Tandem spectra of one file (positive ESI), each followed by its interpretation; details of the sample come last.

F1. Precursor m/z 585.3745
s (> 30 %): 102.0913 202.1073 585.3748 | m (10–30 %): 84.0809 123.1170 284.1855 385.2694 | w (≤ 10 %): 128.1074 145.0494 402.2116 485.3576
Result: Ion formula probably C30H53N2O9+. RT 111 s.
Peak formulas, by exact mass: 84.0809 C5H10N+; 102.0913 C5H12NO+; 123.1170 C9H15+; 128.1074 C7H14NO+; 145.0494 C6H9O4+; 202.1073 C9H16NO4+; 284.1855 C15H26NO4+; 385.2694 C20H37N2O5+; 402.2116 C19H32NO8+ (loss of C11H21NO); 485.3576 C26H49N2O6+ (loss of C4H4O3); 585.3748 precursor
Possible structures for C30H52N2O9 [M+H]+ (probability): CC1(C)CC(OC(=O)CCC(=O)OC2CC(C)(C)N(CCOC(=O)CCC(=O)O)C(C)(C)C2)CC(C)(C)N1CCO (in silico), p=0.10; none of these, p=0.90

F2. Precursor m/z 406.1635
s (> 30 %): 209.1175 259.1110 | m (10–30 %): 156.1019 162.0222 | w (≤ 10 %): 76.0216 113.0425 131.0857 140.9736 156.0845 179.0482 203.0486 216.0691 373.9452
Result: C16H28N3O7S+; most likely C16H27N3O7S as [M+H]+. No structure assigned. This scan alone may not settle the call. RT 112 s.
Peak formulas, by exact mass: 76.0216 C2H6NS+; 113.0425 C6H9S+; 131.0857 C10H11+; 156.0845 C8H14NS+; 156.1019 C8H14NO2+; 162.0222 C5H8NO3S+; 209.1175 C12H17O3+ (loss of C4H11N3O4S); 216.0691 C9H14NO3S+ (loss of C7H14N2O4); 259.1110 C11H19N2O3S+ (loss of C5H9NO4)
Possible structures for C16H27N3O7S [M+H]+ (probability): CCCC(CC=O)SCC(NC(=O)CCC(N)C(=O)O)C(=O)NCC(=O)O, p=0.30; none of these, p=0.70

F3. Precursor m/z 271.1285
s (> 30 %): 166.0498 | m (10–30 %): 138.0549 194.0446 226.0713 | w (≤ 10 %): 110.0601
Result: Ion formula probably C12H19N2O5+. RT 112 s.
Peak formulas, by exact mass: 110.0601 C6H8NO+ (loss of C6H11NO4); 138.0549 C7H8NO2+ (loss of C5H11NO3); 166.0498 C8H8NO3+ (loss of C4H11NO2); 194.0446 C9H8NO4+ (loss of C3H11NO); 226.0713 C10H12NO5+ (loss of C2H7N)

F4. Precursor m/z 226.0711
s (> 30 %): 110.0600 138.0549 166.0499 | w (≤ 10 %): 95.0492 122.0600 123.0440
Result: Tentatively HDMBOA, COc1ccc2c(c1)OC(O)C(=O)N2OC (C10H11NO5, [M+H]+). RT 112 s.
Peak formulas, by exact mass: 95.0492 C6H7O+ (loss of C4H5NO4); 110.0600 C6H8NO+ (loss of C4H4O4); 122.0600 C7H8NO+ (loss of C3H4O4); 123.0440 C7H7O2+ (loss of C3H5NO3); 138.0549 C7H8NO2+ (loss of C3H4O3); 166.0499 C8H8NO3+ (loss of C2H4O2)
Possible structures for C10H11NO5 [M+H]+ (probability): HDMBOA, COc1ccc2c(c1)OC(O)C(=O)N2OC, p=0.66; COC(=O)C(=O)Nc1cc(OC)ccc1O (in silico), p=0.03; none of these, p=0.31

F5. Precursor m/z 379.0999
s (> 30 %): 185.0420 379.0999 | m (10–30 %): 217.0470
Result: C16H20NaO9+; most likely C16H20O9 as [M+Na]+. No structure assigned. RT 113 s.
Peak formulas, by exact mass: 185.0420 C6H10NaO5+ (loss of C10H10O4); 217.0470 C10H10NaO4+ (loss of C6H10O5); 379.0999 precursor
Possible structures for C16H20O9 [M+Na]+ (probability): COc1cc(C=CC(=O)O)ccc1OC1OC(CO)C(O)C(O)C1O, p=0.22; COc1ccc(C=CC(=O)O)c(OC2OC(CO)C(O)C(O)C2O)c1, p=0.05; none of these, p=0.73

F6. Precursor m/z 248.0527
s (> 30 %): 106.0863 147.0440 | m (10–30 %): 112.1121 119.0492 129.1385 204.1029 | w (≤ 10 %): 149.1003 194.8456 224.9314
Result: C10H11NNaO5+; most likely C10H11NO5 as [M+Na]+. No structure assigned. This ion alone may not settle the call. RT 114 s.
Peak formulas, by exact mass: 119.0492 C8H7O+ (loss of C2H4NNaO4); 147.0440 C9H7O2+ (loss of CH4NNaO3)

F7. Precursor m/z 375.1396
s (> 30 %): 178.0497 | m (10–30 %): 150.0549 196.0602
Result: Tentatively HMBOA + O-Hex, COc1ccc2c(c1)OC(OC1OC(CO)C(O)C(O)C1O)C(=O)N2 or a related isomer (C15H19NO9, [M+NH4]+). RT 116 s.
Peak formulas, by exact mass: 150.0549 C8H8NO2+; 178.0497 C9H8NO3+ (loss of C6H15NO6); 196.0602 C9H10NO4+ (loss of C6H13NO5)
Possible structures for C15H19NO9 [M+NH4]+ (probability): HMBOA + O-Hex, COc1ccc2c(c1)OC(OC1OC(CO)C(O)C(O)C1O)C(=O)N2, p=0.70; CON1C(=O)C(OC2OC(CO)C(O)C(O)C2O)Oc2ccccc21, p=0.05; COc1ccc2c(c1)OC(C1OC(CO)C(O)C(O)C1O)C(=O)N2O, p=0.04; none of these, p=0.21

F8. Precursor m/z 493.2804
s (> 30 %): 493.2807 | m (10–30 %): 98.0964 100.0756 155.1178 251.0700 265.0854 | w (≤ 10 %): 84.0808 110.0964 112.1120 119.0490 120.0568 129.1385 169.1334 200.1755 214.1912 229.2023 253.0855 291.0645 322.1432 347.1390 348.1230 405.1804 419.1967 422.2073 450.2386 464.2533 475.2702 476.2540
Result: Tentatively O=C1C2c3cc(ccc3OC2c2ccc(O)cc2)C2CC(O)=NCCCN1CCCCNCCCN2 or a related isomer (C28H36N4O4, [M+H]+). RT 118 s.
Peak formulas, by exact mass: 84.0808 C5H10N+; 98.0964 C6H12N+; 100.0756 C5H10NO+; 110.0964 C7H12N+; 112.1120 C7H14N+; 119.0490 C8H7O+; 120.0568 C8H8O+•; 129.1385 C7H17N2+; 155.1178 C8H15N2O+; 169.1334 C9H17N2O+; 200.1755 C10H22N3O+; 214.1912 C11H24N3O+; 229.2023 C11H25N4O+; 251.0700 C16H11O3+; 253.0855 C16H13O3+; 265.0854 C17H13O3+; 291.0645 C18H11O4+; 322.1432 C20H20NO3+ (loss of C8H17N3O); 347.1390 C21H19N2O3+ (loss of C7H18N2O); 348.1230 C21H18NO4+ (loss of C7H19N3); 405.1804 C24H25N2O4+ (loss of C4H12N2); 419.1967 C25H27N2O4+ (loss of C3H10N2); 422.2073 C24H28N3O4+ (loss of C4H9N); 450.2386 C26H32N3O4+ (loss of C2H5N); 464.2533 C27H34N3O4+ (loss of CH3N); 475.2702 C28H35N4O3+ (loss of H2O); 476.2540 C28H34N3O4+ (loss of NH3); 493.2807 precursor
Possible structures for C28H36N4O4 [M+H]+ (probability): O=C1C2c3cc(ccc3OC2c2ccc(O)cc2)C2CC(O)=NCCCN1CCCCNCCCN2, p=0.28; O=C1CC2NCCCNCCCCN(CCCN1)C(=O)C=Cc1ccc(O)c(c1)Oc1ccc2cc1, p=0.17; O=C1CC2NCCCCNCCCN(CCCN1)C(=O)C1c3cc2ccc3OC1c1ccc(O)cc1, p=0.05; O=C1CC2NCCCNCCCCN(CCCN1)C(=O)C1c3c(cccc32)OC1c1ccc(O)cc1, p=0.04; none of these, p=0.46

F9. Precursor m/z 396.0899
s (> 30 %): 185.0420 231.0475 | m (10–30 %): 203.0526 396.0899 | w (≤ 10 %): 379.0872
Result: Likely DIMBOA + O-Hex, COc1ccc2c(c1)OC(OC1OC(CO)C(O)C(O)C1O)C(=O)N2O or a close isomer (C15H19NO10, [M+Na]+). RT 118 s.
Peak formulas, by exact mass: 185.0420 C6H10NaO5+; 203.0526 C6H12NaO6+ (loss of C9H7NO4); 231.0475 C7H12NaO7+ (loss of C8H7NO3); 396.0899 precursor
Possible structures for C15H19NO10 [M+Na]+ (probability): DIMBOA + O-Hex, COc1ccc2c(c1)OC(OC1OC(CO)C(O)C(O)C1O)C(=O)N2O, p=0.86; none of these, p=0.14

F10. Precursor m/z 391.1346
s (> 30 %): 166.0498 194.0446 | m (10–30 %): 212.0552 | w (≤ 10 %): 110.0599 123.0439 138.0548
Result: Likely DIMBOA + O-Hex, COc1ccc2c(c1)OC(OC1OC(CO)C(O)C(O)C1O)C(=O)N2O or a close isomer (C15H19NO10, [M+NH4]+). RT 119 s.
Peak formulas, by exact mass: 110.0599 C6H8NO+; 123.0439 C7H7O2+; 138.0548 C7H8NO2+; 166.0498 C8H8NO3+; 194.0446 C9H8NO4+ (loss of C6H15NO6); 212.0552 C9H10NO5+ (loss of C6H13NO5)
Possible structures for C15H19NO10 [M+NH4]+ (probability): DIMBOA + O-Hex, COc1ccc2c(c1)OC(OC1OC(CO)C(O)C(O)C1O)C(=O)N2O, p=0.90; none of these, p=0.10

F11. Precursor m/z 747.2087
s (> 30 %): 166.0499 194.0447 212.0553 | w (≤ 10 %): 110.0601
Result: Ion formula probably C30H39N2O20+. Class: Organooxygen compounds. RT 119 s.
Peak formulas, by exact mass: 110.0601 C6H8NO+; 166.0499 C8H8NO3+; 194.0447 C9H8NO4+; 212.0553 C9H10NO5+
Possible structures for C15H19NO10 [2M+H]+ (probability): DIMBOA + O-Hex, COc1ccc2c(c1)OC(OC1OC(CO)C(O)C(O)C1O)C(=O)N2O, p=0.30; none of these, p=0.70

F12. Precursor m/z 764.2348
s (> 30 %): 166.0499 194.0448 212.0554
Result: Tentatively DIMBOA + O-Hex, COc1ccc2c(c1)OC(OC1OC(CO)C(O)C(O)C1O)C(=O)N2O or a related isomer (C15H19NO10, [2M+NH4]+). This ion alone may not settle the call. RT 119 s.
Peak formulas, by exact mass: 166.0499 C8H8NO3+; 194.0448 C9H8NO4+; 212.0554 C9H10NO5+

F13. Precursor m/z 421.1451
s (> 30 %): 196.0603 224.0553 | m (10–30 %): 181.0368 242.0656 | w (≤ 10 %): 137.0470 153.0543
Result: Likely COc1ccc2c(c1OC)OC(OC1OC(CO)C(O)C(O)C1O)C(=O)N2O or a close isomer (C16H21NO11, [M+NH4]+). RT 120 s.
Peak formulas, by exact mass: 153.0543 C8H9O3+; 181.0368 C8H7NO4+•; 196.0603 C9H10NO4+; 224.0553 C10H10NO5+ (loss of C6H15NO6); 242.0656 C10H12NO6+ (loss of C6H13NO5)
Possible structures for C16H21NO11 [M+NH4]+ (probability): COc1ccc2c(c1OC)OC(OC1OC(CO)C(O)C(O)C1O)C(=O)N2O, p=0.72; none of these, p=0.28

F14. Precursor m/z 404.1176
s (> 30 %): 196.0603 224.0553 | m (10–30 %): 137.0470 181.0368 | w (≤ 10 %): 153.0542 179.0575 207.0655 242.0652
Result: Tentatively COc1ccc2c(c1OC)OC(OC1OC(CO)C(O)C(O)C1O)C(=O)N2O or a related isomer (C16H21NO11, [M+H]+). RT 121 s.
Peak formulas, by exact mass: 137.0470 C7H7NO2+•; 153.0542 C8H9O3+; 181.0368 C8H7NO4+•; 196.0603 C9H10NO4+; 207.0655 C11H11O4+ (loss of C5H11NO7); 224.0553 C10H10NO5+ (loss of C6H12O6); 242.0652 C10H12NO6+ (loss of C6H10O5)
Possible structures for C16H21NO11 [M+H]+ (probability): COc1ccc2c(c1OC)OC(OC1OC(CO)C(O)C(O)C1O)C(=O)N2O, p=0.58; COc1cc2c(cc1OC)N(O)C(=O)C(OC1OC(CO)C(O)C(O)C1O)O2 (in silico), p=0.03; none of these, p=0.39

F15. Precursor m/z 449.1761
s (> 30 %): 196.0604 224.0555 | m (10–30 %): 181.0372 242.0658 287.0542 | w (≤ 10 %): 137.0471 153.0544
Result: C18H29N2O11+; most likely C18H25NO11 as [M+NH4]+. No structure assigned. RT 121 s.
Peak formulas, by exact mass: 153.0544 C8H9O3+; 181.0372 C8H7NO4+•; 196.0604 C9H10NO4+; 224.0555 C10H10NO5+; 242.0658 C10H12NO6+; 287.0542 C15H11O6+ (loss of C3H18N2O5)

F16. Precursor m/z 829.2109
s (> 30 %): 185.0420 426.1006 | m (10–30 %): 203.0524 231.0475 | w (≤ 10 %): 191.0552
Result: Ion formula probably C32H42N2NaO22+. RT 121 s.
Peak formulas, by exact mass: 185.0420 C6H10NaO5+; 191.0552 C7H11O6+; 203.0524 C6H12NaO6+; 231.0475 C7H12NaO7+; 426.1006 C16H21NNaO11+

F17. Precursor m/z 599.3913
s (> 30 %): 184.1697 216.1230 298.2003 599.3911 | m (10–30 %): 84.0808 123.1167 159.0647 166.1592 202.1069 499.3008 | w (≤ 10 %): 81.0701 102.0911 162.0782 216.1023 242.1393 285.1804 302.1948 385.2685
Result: Ion formula probably C31H55N2O9+. RT 122 s.
Peak formulas, by exact mass: 81.0701 C6H9+; 84.0808 C5H10N+; 102.0911 C5H12NO+; 123.1167 C9H15+; 159.0647 C7H11O4+; 166.1592 C11H20N+; 184.1697 C11H22NO+; 202.1069 C9H16NO4+; 216.1023 C13H14NO2+; 216.1230 C10H18NO4+; 242.1393 C12H20NO4+; 285.1804 C14H25N2O4+; 298.2003 C16H28NO4+; 302.1948 C15H28NO5+; 385.2685 C20H37N2O5+; 499.3008 C25H43N2O8+ (loss of C6H12O); 599.3911 precursor

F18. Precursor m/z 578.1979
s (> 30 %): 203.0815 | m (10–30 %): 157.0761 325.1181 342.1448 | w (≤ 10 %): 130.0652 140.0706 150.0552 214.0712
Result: Fragments with one fitting formula: 157.0761 C10H9N2+, 140.0706 C7H10NO2+. Ranked ion formulas (unconfirmed): C26H32N3O12+, score 0.41; C18H38N5O12P2+, score 0.09. RT 124 s.

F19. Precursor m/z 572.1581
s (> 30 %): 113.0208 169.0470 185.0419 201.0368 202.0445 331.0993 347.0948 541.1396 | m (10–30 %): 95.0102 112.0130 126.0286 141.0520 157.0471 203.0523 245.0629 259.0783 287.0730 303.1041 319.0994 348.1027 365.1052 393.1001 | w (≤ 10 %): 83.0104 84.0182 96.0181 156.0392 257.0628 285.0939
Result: Ion formula probably C22H31NNaO15+. RT 125 s.
Peak formulas, by exact mass: 83.0104 C2H4NaO2+; 95.0102 C3H4NaO2+; 113.0208 C3H6NaO3+; 141.0520 C5H10NaO3+; 157.0471 C5H10NaO4+; 169.0470 C6H10NaO4+; 185.0419 C6H10NaO5+; 201.0368 C6H10NaO6+; 203.0523 C6H12NaO6+; 245.0629 C8H14NaO7+; 257.0628 C9H14NaO7+; 259.0783 C9H16NaO7+; 285.0939 C11H18NaO7+; 287.0730 C10H16NaO8+; 303.1041 C11H20NaO8+; 319.0994 C11H20NaO9+; 331.0993 C12H20NaO9+; 347.0948 C12H20NaO10+; 365.1052 C12H22NaO11+; 393.1001 C13H22NaO12+ (loss of C9H9NO3); 541.1396 C21H28NNaO14+•

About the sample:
Sample origin: Zea mays
Mass spectrometer: Q-Exactive
Preparation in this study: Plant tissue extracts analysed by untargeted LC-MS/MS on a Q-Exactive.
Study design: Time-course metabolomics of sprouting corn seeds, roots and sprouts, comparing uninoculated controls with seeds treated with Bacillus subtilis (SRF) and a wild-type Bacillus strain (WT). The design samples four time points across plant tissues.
Treatment: uninoculated control
Time: time point T1
Material: root
Title: Corn Time Laps II
Tags: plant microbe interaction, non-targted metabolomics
